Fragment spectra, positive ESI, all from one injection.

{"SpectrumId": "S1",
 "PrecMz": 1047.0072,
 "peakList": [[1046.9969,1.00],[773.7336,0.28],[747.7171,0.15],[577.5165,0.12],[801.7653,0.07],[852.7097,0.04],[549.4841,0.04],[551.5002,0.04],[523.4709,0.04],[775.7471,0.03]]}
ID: C67H132NO6+; most likely C67H128O6 as [M+NH4]+. No structure assigned. Retention 12.7 min.
Fragment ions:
  577.5165: C37H69O4+
  773.7336: C51H97O4+
  801.7653: C53H101O4+
  1046.9969: precursor

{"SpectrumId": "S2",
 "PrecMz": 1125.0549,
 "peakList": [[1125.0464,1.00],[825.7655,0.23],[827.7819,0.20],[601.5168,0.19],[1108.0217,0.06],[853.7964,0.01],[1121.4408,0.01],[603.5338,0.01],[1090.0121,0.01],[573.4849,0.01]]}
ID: Best ion formula, uncertain: C73H138NO6+. Retention 12.8 min.
Fragment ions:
  825.7655: C55H101O4+
  827.7819: C55H103O4+
  853.7964: C57H105O4+
  1108.0217: C73H135O6+ loss of NH3
  1125.0464: precursor

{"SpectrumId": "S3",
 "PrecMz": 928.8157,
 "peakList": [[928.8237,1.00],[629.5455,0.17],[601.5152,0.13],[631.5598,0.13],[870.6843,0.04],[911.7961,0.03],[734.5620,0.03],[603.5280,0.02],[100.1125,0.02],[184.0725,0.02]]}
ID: Precursor loses NH3 to 911.7961. By mass alone: 100.1125 C6H14N+. Retention 12.9 min.

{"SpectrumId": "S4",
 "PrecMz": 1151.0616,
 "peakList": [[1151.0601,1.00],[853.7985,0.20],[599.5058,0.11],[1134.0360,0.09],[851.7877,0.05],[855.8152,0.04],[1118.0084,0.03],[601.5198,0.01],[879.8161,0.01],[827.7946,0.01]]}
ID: Best ion formula, uncertain: C75H140NO6+. Retention 12.9 min.
Fragment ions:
  851.7877: C57H103O4+
  853.7985: C57H105O4+
  855.8152: C57H107O4+
  879.8161: C59H107O4+
  1134.0360: C75H137O6+ loss of NH3
  1151.0601: precursor

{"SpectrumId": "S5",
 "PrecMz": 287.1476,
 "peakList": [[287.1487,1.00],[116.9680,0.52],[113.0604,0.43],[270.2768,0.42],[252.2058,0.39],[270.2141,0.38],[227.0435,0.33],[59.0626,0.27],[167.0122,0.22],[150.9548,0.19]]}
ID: Best ion formula, uncertain: C14H23O6+. This spectrum alone may not be enough to confirm it. Retention 14.3 min.

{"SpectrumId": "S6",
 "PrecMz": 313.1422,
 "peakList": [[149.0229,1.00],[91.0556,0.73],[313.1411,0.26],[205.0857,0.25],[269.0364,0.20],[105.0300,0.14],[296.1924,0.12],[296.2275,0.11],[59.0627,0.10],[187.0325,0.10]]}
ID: Best ion formula, uncertain: C19H21O4+. This spectrum alone may not be enough to confirm it. Retention 14.5 min.

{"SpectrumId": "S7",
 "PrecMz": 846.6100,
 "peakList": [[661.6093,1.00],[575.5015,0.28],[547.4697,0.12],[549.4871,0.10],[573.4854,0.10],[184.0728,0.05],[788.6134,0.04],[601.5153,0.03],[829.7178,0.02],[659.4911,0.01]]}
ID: Best ion formula, uncertain: C46H89NO10P+. Class: Glycerophospholipids. Retention 14.8 min.
Fragment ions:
  184.0728: C5H15NO4P+
  547.4697: C35H63O4+
  549.4871: C35H65O4+
  573.4854: C37H65O4+
  575.5015: C37H67O4+
  788.6134: C44H87NO8P+ loss of C2H2O2

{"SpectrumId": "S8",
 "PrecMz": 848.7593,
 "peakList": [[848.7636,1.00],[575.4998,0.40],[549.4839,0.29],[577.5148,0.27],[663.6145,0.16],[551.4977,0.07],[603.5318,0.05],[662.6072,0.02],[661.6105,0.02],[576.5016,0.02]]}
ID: Best ion formula, uncertain: C53H100NO6+. The selected precursor is its M+2 isotope peak. Retention 15.6 min.

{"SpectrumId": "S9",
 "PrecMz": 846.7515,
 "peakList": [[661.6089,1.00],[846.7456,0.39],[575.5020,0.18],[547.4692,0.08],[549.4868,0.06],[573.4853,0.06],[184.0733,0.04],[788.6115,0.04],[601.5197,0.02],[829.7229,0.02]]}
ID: Ion formula C53H100NO6+; adduct and structure open. Retention 15.7 min.

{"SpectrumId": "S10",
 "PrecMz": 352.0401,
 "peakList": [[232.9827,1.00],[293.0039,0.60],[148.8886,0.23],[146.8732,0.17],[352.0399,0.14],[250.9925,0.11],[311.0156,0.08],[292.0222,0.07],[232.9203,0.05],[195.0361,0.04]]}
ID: Formula candidates: C14H14N3O4S2+ (60% of fragment height). Retention 16.5 min.

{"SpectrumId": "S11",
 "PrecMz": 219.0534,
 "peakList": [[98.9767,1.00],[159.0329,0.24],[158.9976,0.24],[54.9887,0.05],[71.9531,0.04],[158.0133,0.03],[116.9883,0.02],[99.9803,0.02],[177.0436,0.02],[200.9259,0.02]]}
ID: Likely metal adduct ion. Retention 16.6 min.

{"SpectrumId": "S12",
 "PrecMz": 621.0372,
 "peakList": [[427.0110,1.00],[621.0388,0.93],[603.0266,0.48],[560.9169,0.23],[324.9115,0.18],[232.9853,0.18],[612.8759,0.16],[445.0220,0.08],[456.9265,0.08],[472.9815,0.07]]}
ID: Precursor loses H2O to 603.0266. Retention 17.2 min.

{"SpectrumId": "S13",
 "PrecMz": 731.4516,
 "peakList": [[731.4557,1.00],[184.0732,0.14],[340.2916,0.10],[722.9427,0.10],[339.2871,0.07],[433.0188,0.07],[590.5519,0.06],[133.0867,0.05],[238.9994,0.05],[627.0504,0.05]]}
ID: By mass alone: 133.0867 C6H13O3+. Often a marker: 133.0867 (polyethylene glycol unit); isomers are possible. Retention 17.7 min.

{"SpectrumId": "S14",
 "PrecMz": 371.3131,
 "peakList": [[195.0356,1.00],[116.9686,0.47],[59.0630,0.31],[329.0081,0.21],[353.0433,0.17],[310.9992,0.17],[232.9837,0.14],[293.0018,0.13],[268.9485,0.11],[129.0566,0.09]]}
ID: Best ion formula, uncertain: C22H43O4+. This spectrum alone may not be enough to confirm it. Much of the strong signal is not assigned to this ion. Retention 18.2 min.

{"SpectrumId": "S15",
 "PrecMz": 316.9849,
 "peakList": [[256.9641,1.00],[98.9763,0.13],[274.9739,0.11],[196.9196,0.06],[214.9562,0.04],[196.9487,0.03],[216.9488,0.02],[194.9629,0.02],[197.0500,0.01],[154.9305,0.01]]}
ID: Likely inorganic or metal-containing ion. Retention 19.6 min.

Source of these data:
Organism or sample type: Mus musculus
Study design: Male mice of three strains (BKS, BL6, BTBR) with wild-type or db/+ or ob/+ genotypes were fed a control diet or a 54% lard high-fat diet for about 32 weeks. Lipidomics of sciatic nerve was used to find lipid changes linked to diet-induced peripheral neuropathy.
Method: QTOF positive mode
Time: 36 weeks of age
Material: sciatic nerve
Genotype: wild type
Strain: BKS (C57BLKS/J)
Treatment: control diet
Study: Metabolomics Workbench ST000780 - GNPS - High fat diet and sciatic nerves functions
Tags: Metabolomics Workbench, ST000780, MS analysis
